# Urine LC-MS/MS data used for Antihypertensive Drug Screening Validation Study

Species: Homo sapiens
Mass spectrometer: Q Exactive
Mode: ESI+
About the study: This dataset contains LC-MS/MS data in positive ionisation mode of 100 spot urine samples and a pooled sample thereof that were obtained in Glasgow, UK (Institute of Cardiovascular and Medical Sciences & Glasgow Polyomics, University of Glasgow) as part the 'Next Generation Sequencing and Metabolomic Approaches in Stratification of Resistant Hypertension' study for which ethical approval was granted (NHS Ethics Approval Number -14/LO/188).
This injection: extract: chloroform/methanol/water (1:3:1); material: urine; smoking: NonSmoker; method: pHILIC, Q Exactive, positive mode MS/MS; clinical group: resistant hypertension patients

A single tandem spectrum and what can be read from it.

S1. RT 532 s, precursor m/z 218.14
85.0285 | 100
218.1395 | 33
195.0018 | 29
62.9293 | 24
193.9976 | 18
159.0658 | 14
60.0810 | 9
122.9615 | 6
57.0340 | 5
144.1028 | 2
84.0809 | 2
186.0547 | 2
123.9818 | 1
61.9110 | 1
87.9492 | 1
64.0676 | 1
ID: Small ions: 85.0285 C4H5O2+, 60.0810 C3H10N+.
